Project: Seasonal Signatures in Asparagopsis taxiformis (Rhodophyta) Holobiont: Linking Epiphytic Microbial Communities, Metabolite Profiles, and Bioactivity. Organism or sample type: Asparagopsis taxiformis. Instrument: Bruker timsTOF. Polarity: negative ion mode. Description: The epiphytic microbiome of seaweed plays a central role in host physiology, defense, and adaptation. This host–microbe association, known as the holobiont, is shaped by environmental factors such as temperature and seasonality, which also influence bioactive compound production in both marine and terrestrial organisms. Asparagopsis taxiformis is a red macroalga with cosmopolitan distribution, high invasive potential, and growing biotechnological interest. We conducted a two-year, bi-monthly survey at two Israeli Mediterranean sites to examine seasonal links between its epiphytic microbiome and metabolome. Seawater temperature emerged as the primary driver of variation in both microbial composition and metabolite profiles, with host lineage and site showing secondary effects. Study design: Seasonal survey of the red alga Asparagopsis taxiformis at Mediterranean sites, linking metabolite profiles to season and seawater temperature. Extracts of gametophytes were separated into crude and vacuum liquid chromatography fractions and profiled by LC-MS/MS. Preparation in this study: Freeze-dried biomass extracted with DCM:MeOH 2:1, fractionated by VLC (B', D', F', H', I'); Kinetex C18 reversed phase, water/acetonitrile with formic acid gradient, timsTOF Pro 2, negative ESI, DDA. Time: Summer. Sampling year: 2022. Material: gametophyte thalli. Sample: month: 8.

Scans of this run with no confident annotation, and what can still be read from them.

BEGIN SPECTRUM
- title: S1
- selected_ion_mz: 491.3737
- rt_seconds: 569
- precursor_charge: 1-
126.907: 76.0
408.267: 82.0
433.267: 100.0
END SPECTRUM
Best ion formula, uncertain: C30H51O5-. Much of the strong signal is not assigned to this ion.

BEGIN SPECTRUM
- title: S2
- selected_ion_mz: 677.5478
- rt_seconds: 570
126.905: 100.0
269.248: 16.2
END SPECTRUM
Reads as inorganic or metal-containing ion. A better scan would help confirm this.

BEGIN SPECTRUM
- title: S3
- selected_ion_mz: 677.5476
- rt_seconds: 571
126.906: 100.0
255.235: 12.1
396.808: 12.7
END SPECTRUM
Reads as inorganic or metal-containing ion. A better scan would help confirm this.

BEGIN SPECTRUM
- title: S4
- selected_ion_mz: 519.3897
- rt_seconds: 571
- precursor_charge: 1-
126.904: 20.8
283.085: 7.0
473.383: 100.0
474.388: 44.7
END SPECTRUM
The ion is C28H55O8-. A better scan would help confirm this.

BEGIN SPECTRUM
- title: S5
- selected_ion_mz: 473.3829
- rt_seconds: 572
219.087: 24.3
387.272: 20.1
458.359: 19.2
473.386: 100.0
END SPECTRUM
Best ion formula, uncertain: C27H53O6-. Another ion of the same compound would help confirm this.

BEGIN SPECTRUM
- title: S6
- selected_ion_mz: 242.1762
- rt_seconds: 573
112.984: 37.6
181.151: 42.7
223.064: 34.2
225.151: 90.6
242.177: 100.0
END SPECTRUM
The ion is C13H24NO3-.

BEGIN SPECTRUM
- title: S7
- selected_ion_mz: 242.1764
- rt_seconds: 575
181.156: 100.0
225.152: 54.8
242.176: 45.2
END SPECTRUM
The ion is C13H24NO3-. A better scan would help confirm this.

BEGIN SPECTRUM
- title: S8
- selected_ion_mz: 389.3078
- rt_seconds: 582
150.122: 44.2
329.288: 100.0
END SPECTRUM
Best ion formula, uncertain: C25H41O3-. A better scan would help confirm this. Much of the strong signal is not assigned to this ion.

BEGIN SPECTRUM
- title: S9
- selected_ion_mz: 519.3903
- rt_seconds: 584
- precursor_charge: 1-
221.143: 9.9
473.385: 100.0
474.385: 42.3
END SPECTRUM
Best ion formula, uncertain: C28H55O8-.

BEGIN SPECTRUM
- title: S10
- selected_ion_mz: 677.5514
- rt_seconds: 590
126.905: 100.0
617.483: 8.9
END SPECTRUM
Reads as inorganic or metal-containing ion. A better scan would help confirm this.

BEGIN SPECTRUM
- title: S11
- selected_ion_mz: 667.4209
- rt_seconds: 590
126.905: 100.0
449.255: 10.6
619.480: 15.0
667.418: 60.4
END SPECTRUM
Best ion formula, uncertain: C40H59O8-. A better scan would help confirm this. Much of the strong signal is not assigned to this ion.

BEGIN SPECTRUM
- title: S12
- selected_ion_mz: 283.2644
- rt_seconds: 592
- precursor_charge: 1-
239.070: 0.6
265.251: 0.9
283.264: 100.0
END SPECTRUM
The ion is C18H35O2-. A better scan would help confirm this.

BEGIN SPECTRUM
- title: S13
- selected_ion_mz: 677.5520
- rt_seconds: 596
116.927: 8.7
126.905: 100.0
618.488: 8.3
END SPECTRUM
Reads as inorganic or metal-containing ion. A better scan would help confirm this.

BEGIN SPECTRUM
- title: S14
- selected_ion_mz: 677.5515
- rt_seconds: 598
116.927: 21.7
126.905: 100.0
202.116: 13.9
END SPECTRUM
Reads as inorganic or metal-containing ion. A better scan would help confirm this.

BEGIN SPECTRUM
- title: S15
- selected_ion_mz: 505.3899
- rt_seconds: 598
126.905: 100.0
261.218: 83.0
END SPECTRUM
Best ion formula, uncertain: C31H53O5-. Another ion of the same compound would help confirm this. Much of the strong signal is not assigned to this ion.

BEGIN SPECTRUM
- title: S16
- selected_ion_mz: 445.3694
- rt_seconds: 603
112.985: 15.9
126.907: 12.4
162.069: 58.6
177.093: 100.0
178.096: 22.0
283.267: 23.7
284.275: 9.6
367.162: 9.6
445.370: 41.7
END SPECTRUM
[M-H]- of C29H50O3; a weak lead is Tocopherylquinone, CC1=C(C)C(=O)C(CCC(C)(O)CCCC(C)CCCC(C)CCCC(C)C)=C(C)C1=O or something close to it. Class: Prenol lipids. A better scan would help confirm this.
Chance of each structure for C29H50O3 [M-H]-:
- Tocopherylquinone, CC1=C(C)C(=O)C(CCC(C)(O)CCCC(C)CCCC(C)CCCC(C)C)=C(C)C1=O 0.51
- CCCCCCCCCCCCCCCCC(C)(O)CCC1=C(C)C(=O)C(C)=C(C)C1=O 0.11
- CC1=C(C)C2(O)OC(C)(CCCC(C)CCCC(C)CCCC(C)C)CCC2=C(C)C1=O 0.04
- Cc1c(C)c2c(c(C)c1O)CCC(C)(CCCC(C)CCCC(C)CCCC(C)(C)O)O2 0.04
- something else 0.30

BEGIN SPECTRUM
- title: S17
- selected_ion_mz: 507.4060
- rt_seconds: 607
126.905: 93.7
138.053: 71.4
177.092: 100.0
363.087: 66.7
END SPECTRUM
Best ion formula, uncertain: C31H55O5-.

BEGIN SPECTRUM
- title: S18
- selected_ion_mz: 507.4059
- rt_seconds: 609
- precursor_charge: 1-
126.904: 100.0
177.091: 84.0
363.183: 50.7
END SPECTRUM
Best ion formula, uncertain: C31H55O5-. A better scan would help confirm this. Much of the strong signal is not assigned to this ion.

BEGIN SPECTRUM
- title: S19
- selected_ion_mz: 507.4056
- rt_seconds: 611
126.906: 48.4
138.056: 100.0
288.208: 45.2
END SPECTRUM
Best ion formula, uncertain: C31H55O5-. A better scan would help confirm this. Much of the strong signal is not assigned to this ion.

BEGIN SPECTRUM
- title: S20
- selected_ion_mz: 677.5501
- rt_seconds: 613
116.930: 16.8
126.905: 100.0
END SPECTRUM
Reads as inorganic or metal-containing ion. A better scan would help confirm this.

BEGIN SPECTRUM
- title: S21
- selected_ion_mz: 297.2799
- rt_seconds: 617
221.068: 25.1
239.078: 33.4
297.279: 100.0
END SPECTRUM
The ion is C19H37O2-.

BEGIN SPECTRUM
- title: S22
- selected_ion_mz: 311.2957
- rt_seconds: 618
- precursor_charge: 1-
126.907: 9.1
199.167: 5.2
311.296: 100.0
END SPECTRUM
The ion is C20H39O2-. A better scan would help confirm this.

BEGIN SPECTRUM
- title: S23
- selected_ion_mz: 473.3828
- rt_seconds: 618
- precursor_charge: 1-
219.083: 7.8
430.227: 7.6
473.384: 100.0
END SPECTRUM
Best ion formula, uncertain: C27H53O6-. A better scan would help confirm this.

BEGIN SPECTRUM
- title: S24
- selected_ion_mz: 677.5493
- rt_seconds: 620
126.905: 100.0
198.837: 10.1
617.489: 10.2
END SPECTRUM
Reads as inorganic or metal-containing ion. A better scan would help confirm this.

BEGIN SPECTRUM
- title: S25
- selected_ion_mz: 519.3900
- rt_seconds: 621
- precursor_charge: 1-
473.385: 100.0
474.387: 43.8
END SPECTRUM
Best ion formula, uncertain: C28H55O8-.
